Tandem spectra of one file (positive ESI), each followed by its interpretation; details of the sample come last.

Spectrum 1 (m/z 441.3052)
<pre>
[86.0959, 201] "C5H12N+"
[110.0713, 281] "C5H8N3+"
[120.0816, 167]
[129.1016, 202] "C6H13N2O+"
[136.0753, 132] "C8H10NO+"
[155.0816, 99] "C7H11N2O2+"
[183.1486, 103] "C10H19N2O+"
[185.0975, 92]
[187.1430, 115] "C9H19N2O2+"
[197.1271, 81] "C10H17N2O2+"
[215.1391, 1000] "C10H19N2O3+"
[216.1398, 110]
[217.1059, 78] "C10H17O5+"
[225.1705, 79] "C11H21N4O+"
[229.1537, 379] "C11H21N2O3+"
[242.1953, 96]
[251.1510, 79]
[355.2826, 91]
</pre>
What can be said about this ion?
Ion formula probably C22H41N4O5+. This scan alone may not settle the call. It comes off at 3.6 min.

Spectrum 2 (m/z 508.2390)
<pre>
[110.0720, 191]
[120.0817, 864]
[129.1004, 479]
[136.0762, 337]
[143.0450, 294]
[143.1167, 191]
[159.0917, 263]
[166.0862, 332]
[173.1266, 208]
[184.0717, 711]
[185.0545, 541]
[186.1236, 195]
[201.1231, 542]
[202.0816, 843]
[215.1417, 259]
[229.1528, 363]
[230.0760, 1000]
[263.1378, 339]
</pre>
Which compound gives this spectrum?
Small ions: 166.0862 C9H12NO2+, 159.0917 C10H11N2+, 143.0450 C5H7N2O3+. Possible markers: 159.0917 (tryptophan immonium). It comes off at 3.6 min.

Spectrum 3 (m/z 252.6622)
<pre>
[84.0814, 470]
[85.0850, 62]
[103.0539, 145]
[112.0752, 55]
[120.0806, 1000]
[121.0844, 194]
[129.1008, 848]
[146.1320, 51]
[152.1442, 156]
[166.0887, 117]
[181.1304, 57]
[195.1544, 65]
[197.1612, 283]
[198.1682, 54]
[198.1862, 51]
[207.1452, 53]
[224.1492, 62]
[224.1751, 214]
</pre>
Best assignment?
Unassigned. It comes off at 3.6 min.

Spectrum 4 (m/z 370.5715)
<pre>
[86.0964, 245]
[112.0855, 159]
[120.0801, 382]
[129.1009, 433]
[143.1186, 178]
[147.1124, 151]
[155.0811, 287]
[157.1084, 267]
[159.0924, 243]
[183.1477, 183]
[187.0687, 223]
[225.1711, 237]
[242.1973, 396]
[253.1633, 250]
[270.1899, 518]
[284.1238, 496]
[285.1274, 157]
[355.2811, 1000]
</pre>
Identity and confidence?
Small ions: 157.1084 C6H13N4O+, 155.0811 C7H11N2O2+, 147.1124 C6H15N2O2+, 120.0801 C8H10N+, 86.0964 C5H12N+. Possible markers: 120.0801 (phenylalanine immonium), 86.0964 (leucine or isoleucine immonium). It comes off at 3.6 min.

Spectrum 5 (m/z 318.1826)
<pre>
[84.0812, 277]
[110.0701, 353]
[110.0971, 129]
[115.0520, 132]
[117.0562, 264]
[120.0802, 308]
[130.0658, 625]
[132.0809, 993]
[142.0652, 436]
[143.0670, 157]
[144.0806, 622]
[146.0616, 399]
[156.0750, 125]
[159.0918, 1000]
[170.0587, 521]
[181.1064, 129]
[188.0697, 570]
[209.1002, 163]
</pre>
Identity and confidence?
Small ions: 159.0918 C10H11N2+, 144.0806 C10H10N+, 142.0652 C10H8N+, 132.0809 C9H10N+, 120.0802 C8H10N+. Possible markers: 159.0918 (tryptophan immonium), 120.0802 (phenylalanine immonium). It comes off at 3.7 min.

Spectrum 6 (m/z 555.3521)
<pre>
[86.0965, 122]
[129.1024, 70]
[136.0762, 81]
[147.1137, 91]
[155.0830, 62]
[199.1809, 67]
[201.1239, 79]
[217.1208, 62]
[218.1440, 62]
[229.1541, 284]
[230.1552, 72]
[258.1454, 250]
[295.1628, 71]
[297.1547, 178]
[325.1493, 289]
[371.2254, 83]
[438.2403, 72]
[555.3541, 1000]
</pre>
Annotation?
Small ions: 129.1024 C6H13N2O+, 86.0965 C5H12N+. Possible markers: 86.0965 (leucine or isoleucine immonium). It comes off at 3.7 min.

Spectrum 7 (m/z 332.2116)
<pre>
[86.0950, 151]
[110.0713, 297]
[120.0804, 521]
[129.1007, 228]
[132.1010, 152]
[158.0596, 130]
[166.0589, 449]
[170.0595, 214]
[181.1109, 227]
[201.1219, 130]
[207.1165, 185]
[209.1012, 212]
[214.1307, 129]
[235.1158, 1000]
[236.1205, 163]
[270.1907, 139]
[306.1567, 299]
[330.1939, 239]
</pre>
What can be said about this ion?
Small ions: 120.0804 C8H10N+, 110.0713 C5H8N3+. Possible markers: 120.0804 (phenylalanine immonium), 110.0713 (histidine immonium). It comes off at 3.7 min.

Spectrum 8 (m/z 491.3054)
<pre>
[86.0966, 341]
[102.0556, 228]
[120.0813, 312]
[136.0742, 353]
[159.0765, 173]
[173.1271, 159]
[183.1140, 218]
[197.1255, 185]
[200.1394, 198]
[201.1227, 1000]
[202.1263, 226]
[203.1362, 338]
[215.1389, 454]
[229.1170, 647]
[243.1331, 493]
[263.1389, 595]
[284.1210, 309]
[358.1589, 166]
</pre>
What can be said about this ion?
Small ions: 159.0765 C6H11N2O3+, 86.0966 C5H12N+. Possible markers: 86.0966 (leucine or isoleucine immonium). It comes off at 3.7 min.

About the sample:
Source: Homo sapiens
Instrument: maXis
Study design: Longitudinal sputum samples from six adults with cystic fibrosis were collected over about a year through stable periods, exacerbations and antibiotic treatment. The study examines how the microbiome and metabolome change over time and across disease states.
Extract: ethyl acetate and methanol
Clinical group: cystic fibrosis
Method: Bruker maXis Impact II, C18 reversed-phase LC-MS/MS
Material: sputum
Study: Longitudinal CF Sputum Samples
